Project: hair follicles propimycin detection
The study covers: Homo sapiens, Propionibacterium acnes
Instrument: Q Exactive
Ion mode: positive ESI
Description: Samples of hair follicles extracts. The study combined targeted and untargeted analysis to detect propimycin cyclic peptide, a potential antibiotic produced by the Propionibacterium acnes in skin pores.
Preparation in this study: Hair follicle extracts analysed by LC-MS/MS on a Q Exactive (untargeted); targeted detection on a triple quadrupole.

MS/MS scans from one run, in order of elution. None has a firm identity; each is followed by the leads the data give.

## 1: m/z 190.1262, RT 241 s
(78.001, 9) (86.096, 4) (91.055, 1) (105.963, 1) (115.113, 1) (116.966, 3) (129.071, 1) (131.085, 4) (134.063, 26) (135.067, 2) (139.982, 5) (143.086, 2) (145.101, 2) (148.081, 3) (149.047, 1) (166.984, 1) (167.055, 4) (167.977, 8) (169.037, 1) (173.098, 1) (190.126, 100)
Best ion formula, uncertain: C9H20NOS+.
Peaks: 190.126: C9H20NOS+ (precursor); 134.063: C5H12NOS+ (C4H8 lost); 86.096: C5H12N+; 78.001: CH4NOS+

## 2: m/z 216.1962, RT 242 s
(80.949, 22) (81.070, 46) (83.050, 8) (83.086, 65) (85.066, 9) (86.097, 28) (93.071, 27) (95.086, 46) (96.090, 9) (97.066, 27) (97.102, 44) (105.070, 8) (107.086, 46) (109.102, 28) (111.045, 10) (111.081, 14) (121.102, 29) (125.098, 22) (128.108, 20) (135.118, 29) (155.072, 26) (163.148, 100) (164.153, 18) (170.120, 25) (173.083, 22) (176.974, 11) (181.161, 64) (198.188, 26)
C12H26NO2+; most likely C12H25NO2 as [M+H]+. No structure assigned. This scan alone may not settle the call.
Peaks: 163.148: C12H19+ (2 H2O + NH3 lost); 111.081: C7H11O+; 107.086: C8H11+; 105.070: C8H9+; 97.102: C7H13+; 95.086: C7H11+; 93.071: C7H9+; 86.097: C5H12N+; 85.066: C5H9O+; 83.086: C6H11+; 83.050: C5H7O+; 81.070: C6H9+
Chance of each structure for C12H25NO2 [M+H]+: 15% 12-hydroxydodecanamide, NC(=O)CCCCCCCCCCCO; 4% 12-Aminododecanoic acid, NCCCCCCCCCCCC(=O)O; 81% none of these

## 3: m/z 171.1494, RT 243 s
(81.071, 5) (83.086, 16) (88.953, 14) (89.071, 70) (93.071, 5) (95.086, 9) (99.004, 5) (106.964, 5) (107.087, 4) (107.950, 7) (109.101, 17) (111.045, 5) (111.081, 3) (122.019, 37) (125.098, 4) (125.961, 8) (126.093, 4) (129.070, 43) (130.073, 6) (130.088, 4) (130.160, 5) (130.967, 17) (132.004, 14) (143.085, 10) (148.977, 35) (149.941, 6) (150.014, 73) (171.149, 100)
Best ion formula, uncertain: C9H19N2O+. This spectrum alone may not be enough to confirm it. Much of the strong signal is not assigned to this ion.

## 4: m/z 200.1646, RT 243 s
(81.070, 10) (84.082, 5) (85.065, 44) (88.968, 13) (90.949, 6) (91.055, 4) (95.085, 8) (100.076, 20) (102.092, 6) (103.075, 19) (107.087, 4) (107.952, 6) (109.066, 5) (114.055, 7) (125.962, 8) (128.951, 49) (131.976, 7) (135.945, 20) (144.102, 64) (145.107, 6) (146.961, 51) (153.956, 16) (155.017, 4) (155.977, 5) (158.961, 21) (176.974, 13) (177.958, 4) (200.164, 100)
Best ion formula, uncertain: C11H22NO2+.

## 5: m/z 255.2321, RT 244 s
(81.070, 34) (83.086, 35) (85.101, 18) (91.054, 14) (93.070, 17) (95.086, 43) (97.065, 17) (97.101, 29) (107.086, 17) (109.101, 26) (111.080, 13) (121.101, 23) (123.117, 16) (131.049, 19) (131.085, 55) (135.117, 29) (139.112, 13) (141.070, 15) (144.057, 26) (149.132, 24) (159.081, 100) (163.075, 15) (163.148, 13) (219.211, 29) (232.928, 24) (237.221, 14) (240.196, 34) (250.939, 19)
Composition C16H31O2+; not identified further.
Peaks: 237.221: C16H29O+ (H2O lost); 219.211: C16H27+ (2 H2O lost); 139.112: C9H15O+; 111.080: C7H11O+; 109.101: C8H13+; 107.086: C8H11+; 97.101: C7H13+; 97.065: C6H9O+; 95.086: C7H11+; 93.070: C7H9+; 91.054: C7H7+; 85.101: C6H13+; 83.086: C6H11+; 81.070: C6H9+

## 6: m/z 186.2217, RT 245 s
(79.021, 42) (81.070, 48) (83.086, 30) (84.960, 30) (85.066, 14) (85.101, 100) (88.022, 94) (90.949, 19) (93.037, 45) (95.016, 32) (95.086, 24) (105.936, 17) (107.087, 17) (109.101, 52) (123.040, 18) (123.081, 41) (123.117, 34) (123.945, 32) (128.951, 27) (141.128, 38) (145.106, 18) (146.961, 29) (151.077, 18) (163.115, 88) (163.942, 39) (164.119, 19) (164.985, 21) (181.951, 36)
Best ion formula, uncertain: C12H28N+. Much of the strong signal is not assigned to this ion.

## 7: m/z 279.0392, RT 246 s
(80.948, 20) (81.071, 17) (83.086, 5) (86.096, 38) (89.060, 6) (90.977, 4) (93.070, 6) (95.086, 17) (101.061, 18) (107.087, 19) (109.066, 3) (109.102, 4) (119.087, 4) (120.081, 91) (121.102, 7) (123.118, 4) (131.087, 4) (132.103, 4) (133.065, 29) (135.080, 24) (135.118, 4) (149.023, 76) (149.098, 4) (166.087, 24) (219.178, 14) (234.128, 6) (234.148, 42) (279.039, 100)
By mass alone: 89.060 C4H9O2+.

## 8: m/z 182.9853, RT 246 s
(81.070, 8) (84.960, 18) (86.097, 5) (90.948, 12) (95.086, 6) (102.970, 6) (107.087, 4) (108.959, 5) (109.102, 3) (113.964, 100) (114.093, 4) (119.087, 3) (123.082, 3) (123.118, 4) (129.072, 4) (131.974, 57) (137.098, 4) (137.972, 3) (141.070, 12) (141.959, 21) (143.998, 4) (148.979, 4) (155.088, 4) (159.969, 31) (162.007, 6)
Likely inorganic or metal-containing ion.

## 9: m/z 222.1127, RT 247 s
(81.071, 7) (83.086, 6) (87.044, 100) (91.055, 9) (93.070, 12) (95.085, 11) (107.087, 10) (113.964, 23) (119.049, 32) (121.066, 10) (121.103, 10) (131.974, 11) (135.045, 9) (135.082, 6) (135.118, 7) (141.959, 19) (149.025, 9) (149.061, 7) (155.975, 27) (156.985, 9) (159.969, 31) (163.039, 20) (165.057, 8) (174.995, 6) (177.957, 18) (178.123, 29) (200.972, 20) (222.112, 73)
C12H16NO3+; most likely C12H15NO3 as [M+H]+. No structure assigned. This scan alone may not settle the call.
Peaks: 222.112: C12H16NO3+ (precursor); 178.123: C11H16NO+ (CO2 lost); 163.039: C9H7O3+ (C3H9N lost); 119.049: C8H7O+; 95.085: C7H11+; 93.070: C7H9+; 91.055: C7H7+; 87.044: C4H7O2+; 83.086: C6H11+; 81.071: C6H9+

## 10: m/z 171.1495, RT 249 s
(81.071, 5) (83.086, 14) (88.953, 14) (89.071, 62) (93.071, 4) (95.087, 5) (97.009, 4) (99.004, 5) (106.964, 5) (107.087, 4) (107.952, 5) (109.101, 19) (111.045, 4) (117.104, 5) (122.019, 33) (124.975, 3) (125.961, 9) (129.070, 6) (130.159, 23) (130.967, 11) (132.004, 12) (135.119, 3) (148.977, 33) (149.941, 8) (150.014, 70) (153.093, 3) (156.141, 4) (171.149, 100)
Best ion formula, uncertain: C9H19N2O+. This spectrum alone may not be enough to confirm it. Much of the strong signal is not assigned to this ion.

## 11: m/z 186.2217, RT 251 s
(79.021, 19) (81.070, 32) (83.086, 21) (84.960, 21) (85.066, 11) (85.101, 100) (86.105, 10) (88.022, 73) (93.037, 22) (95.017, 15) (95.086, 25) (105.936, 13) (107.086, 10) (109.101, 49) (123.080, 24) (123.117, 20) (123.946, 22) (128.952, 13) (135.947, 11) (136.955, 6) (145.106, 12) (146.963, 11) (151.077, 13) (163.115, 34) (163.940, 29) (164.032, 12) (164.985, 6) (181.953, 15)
Best ion formula, uncertain: C12H28N+. Much of the strong signal is not assigned to this ion.

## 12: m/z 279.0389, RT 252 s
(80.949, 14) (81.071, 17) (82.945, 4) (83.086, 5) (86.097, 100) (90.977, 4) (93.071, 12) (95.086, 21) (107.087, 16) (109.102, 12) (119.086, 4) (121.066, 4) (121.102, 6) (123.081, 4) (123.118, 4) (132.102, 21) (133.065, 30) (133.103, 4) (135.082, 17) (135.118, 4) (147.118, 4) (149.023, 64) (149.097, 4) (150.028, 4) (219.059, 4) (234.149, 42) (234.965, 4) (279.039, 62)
Not annotated.

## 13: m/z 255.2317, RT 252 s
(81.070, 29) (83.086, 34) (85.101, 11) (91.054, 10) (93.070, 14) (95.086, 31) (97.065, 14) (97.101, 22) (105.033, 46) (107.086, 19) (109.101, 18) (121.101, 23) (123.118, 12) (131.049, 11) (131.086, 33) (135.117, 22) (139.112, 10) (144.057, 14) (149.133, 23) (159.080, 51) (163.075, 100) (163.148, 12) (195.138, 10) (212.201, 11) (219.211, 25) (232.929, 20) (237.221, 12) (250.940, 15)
Composition C16H31O2+; not identified further.

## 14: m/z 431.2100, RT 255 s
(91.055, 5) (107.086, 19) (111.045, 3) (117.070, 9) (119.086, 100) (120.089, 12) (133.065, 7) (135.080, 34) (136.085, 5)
Best ion formula, uncertain: C24H31O7+.
Peaks: 135.080: C9H11O+; 133.065: C9H9O+; 119.086: C9H11+; 117.070: C9H9+; 107.086: C8H11+; 91.055: C7H7+

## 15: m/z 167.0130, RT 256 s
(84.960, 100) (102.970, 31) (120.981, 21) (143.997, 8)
Likely inorganic or metal-containing ion.
